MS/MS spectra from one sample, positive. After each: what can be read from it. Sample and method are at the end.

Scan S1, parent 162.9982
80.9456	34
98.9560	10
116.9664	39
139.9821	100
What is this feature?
Reads as inorganic or metal-containing ion. tR 4.3 min.

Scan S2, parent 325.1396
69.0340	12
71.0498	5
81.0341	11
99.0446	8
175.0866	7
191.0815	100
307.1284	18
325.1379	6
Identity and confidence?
[M+H]+ of C15H20N2O6, probably Quinoxalinedione + 2Methyl +, Cc1cc2[nH]c(=O)c(=O)n(CC(O)C(O)C(O)CO)c2cc1C. Likely class: Diazanaphthalenes. tR 4.3 min.
Candidates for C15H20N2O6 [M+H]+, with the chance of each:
- Quinoxalinedione + 2Methyl +, Cc1cc2[nH]c(=O)c(=O)n(CC(O)C(O)C(O)CO)c2cc1C 72%
- other 28%

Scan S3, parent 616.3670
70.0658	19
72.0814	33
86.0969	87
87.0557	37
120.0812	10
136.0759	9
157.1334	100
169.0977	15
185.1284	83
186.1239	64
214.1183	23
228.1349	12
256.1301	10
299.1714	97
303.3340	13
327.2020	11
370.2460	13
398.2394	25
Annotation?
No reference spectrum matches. No confident formula. By mass alone: 169.0977 C8H13N2O2+, 157.1334 C8H17N2O+, 120.0812 C8H10N+, 87.0557 C3H7N2O+, 86.0969 C5H12N+. Commonly read as 86.0969 (leucine or isoleucine immonium), though other structures fit. tR 4.4 min.

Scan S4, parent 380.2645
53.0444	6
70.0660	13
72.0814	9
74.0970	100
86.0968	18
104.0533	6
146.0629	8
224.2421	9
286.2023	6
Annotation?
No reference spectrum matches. Formula candidates: C18H38NO7+ 0.60. By mass alone: 86.0968 C5H12N+, 74.0970 C4H12N+. Commonly read as 86.0968 (leucine or isoleucine immonium), though other structures fit. tR 4.4 min.

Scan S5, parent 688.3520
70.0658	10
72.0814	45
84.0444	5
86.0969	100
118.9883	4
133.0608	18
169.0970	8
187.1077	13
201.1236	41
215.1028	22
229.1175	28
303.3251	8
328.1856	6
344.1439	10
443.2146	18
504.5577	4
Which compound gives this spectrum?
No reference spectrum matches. No confident formula. By mass alone: 86.0969 C5H12N+, 84.0444 C4H6NO+. Commonly read as 86.0969 (leucine or isoleucine immonium), though other structures fit. tR 4.4 min.

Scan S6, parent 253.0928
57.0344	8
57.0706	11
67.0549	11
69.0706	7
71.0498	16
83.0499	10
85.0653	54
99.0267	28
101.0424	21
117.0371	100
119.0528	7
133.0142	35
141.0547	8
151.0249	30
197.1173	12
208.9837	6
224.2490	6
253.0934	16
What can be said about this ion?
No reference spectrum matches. Formula candidates: C10H21O3S2+ 0.53. If right, neutral C10H20O3S2, [M+H]+. By mass alone: 85.0653 C5H9O+. tR 4.4 min.

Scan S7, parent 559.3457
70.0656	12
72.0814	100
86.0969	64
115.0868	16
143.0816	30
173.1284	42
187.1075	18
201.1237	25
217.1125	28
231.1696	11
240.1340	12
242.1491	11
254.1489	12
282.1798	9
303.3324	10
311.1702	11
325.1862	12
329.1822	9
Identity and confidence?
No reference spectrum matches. No confident formula. By mass alone: 173.1284 C8H17N2O2+, 143.0816 C6H11N2O2+, 115.0868 C5H11N2O+, 86.0969 C5H12N+, 70.0656 C4H8N+. Commonly read as 86.0969 (leucine or isoleucine immonium), though other structures fit. tR 4.5 min.

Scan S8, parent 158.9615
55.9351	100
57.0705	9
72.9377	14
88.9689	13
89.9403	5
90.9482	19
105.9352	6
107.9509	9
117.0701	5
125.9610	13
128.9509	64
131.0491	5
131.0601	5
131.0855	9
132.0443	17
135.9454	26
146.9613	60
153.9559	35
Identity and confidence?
Reads as inorganic or metal-containing ion. tR 4.5 min.

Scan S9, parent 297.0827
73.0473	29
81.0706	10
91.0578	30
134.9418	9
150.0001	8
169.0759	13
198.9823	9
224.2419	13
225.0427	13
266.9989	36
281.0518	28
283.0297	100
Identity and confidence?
Probably not a sample metabolite as such: iron adduct ion, FeC10H25O4S+. tR 4.5 min.

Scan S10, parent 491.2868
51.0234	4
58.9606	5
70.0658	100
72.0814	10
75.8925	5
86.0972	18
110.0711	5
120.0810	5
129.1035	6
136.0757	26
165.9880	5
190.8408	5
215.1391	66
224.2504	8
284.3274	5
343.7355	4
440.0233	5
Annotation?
C25H39N4O6+; most likely C25H38N4O6 as [M+H]+. No structure assigned. tR 4.6 min.

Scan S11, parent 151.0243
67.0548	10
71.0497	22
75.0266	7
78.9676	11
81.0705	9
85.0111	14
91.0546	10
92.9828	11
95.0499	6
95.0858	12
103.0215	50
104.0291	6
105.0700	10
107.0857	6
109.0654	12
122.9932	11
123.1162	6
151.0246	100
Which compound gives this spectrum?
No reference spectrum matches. Formula candidates: C5H11OS2+ 0.40. Neutral losses: C2H4 to 122.9932, CH4S to 103.0215. tR 4.6 min.

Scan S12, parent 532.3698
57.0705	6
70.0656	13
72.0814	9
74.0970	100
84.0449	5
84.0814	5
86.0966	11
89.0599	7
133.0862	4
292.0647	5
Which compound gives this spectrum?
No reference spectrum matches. No confident formula. By mass alone: 89.0599 C4H9O2+, 86.0966 C5H12N+, 74.0970 C4H12N+, 72.0814 C4H10N+, 70.0656 C4H8N+. tR 4.6 min.

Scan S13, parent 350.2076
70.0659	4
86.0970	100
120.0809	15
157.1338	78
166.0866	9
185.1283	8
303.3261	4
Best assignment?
Likely Ile-Ala-Phe, CCC(C)C(N)C(=O)NC(C)C(=O)NC(Cc1ccccc1)C(=O)O or a close isomer (C18H27N3O4, [M+H]+). tR 4.6 min.
Candidates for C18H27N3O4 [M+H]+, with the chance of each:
- Ile-Ala-Phe, CCC(C)C(N)C(=O)NC(C)C(=O)NC(Cc1ccccc1)C(=O)O 71%
- Leu-Ala-Phe, CC(C)CC(N)C(=O)NC(C)C(=O)NC(Cc1ccccc1)C(=O)O 6%
- other 23%

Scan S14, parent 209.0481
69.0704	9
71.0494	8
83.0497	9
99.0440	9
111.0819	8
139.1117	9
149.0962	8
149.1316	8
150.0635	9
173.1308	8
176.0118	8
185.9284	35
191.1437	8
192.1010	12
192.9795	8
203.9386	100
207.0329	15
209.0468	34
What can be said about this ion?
Reads as inorganic or metal-containing ion. tR 4.8 min.

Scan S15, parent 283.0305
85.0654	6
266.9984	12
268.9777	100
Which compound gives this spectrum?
Reads as inorganic or metal-containing ion. tR 4.8 min.

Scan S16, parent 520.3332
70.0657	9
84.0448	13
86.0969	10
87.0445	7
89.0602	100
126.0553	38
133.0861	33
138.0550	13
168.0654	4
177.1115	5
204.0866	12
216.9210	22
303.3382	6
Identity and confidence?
Ion formula probably C22H50NO12+. tR 4.8 min.

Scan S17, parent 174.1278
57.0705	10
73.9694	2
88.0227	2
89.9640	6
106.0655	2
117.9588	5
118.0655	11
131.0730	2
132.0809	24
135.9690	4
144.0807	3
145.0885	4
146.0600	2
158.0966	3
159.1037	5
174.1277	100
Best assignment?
[M+H]+ of C12H15N; best candidate, uncertain: 2,2,4-Trimethyl-1,2-dihydroquinoline, CC1=CC(C)(C)Nc2ccccc21. tR 4.9 min.
Candidates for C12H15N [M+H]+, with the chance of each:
- 2,2,4-Trimethyl-1,2-dihydroquinoline, CC1=CC(C)(C)Nc2ccccc21 59%
- 3-tert-butyl-1H-indole, CC(C)(C)c1c[nH]c2ccccc12 6%
- 2-tert-butyl-3H-indole, CC(C)(C)C1=Nc2ccccc2C1 4%
- other 31%

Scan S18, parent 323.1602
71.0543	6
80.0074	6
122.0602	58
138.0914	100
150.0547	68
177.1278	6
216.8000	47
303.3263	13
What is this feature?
Ion formula probably C16H23N2O5+. This ion alone may not settle the call. tR 4.9 min.

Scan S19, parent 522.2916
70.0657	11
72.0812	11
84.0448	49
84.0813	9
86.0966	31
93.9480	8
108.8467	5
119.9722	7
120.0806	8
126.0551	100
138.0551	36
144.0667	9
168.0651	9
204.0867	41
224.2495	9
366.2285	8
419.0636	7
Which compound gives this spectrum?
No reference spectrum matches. Formula candidates: C24H44NO11+ 0.54. By mass alone: 138.0551 C7H8NO2+, 126.0551 C6H8NO2+, 86.0966 C5H12N+, 84.0448 C4H6NO+, 70.0657 C4H8N+. Commonly read as 86.0966 (leucine or isoleucine immonium), 84.0448 (glutamate or glutamine fragment), though other structures fit. tR 5.0 min.

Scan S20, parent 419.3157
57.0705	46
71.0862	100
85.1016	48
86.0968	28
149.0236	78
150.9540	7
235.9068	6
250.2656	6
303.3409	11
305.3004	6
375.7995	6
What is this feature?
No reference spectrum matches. No confident formula. By mass alone: 86.0968 C5H12N+, 85.1016 C6H13+. Commonly read as 86.0968 (leucine or isoleucine immonium), though other structures fit. tR 5.0 min.

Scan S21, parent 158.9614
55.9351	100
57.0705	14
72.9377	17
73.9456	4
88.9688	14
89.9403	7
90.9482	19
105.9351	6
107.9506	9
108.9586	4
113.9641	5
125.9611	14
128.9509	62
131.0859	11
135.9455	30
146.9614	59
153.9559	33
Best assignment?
Reads as inorganic or metal-containing ion. tR 5.1 min.

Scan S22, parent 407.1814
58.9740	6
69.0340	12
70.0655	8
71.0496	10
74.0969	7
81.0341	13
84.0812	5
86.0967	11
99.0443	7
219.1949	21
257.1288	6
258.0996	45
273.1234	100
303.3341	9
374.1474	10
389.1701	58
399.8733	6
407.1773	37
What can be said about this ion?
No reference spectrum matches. No confident formula. By mass alone: 86.0967 C5H12N+, 81.0341 C5H5O+, 71.0496 C4H7O+, 70.0655 C4H8N+, 69.0340 C4H5O+. tR 5.1 min.

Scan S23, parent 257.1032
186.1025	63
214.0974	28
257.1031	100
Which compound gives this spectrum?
[M+H]+ of C13H12N4O2, probably Lumiflavin, Cc1cc2nc3c(O)nc(=O)nc-3n(C)c2cc1C. tR 5.2 min.
Candidates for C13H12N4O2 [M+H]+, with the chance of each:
- Lumiflavin, Cc1cc2nc3c(O)nc(=O)nc-3n(C)c2cc1C 82%
- other 18%

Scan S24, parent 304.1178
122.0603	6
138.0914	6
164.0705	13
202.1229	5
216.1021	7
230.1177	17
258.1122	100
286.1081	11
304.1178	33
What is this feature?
C16H18NO5+; most likely C16H17NO5 as [M+H]+. No structure assigned. tR 5.2 min.

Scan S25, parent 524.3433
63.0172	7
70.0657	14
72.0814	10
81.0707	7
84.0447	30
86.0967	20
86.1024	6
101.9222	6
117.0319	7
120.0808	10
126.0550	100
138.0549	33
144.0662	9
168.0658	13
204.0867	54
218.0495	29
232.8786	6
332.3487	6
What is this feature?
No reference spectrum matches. No confident formula. By mass alone: 138.0549 C7H8NO2+, 126.0550 C6H8NO2+, 86.0967 C5H12N+, 84.0447 C4H6NO+, 70.0657 C4H8N+. Commonly read as 86.0967 (leucine or isoleucine immonium), 84.0447 (glutamate or glutamine fragment), though other structures fit. tR 5.3 min.

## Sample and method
Species: Calothrix sp. PCC 6303
Instrument: Q Exactive HF
Study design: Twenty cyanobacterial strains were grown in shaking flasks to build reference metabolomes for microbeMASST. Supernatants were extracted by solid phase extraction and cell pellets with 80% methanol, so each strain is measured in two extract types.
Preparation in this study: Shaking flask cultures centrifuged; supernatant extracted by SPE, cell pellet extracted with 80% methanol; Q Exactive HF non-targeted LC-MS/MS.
Material: culture supernatant
Extract: solid phase extraction
Setting: shaking flask culture
Project: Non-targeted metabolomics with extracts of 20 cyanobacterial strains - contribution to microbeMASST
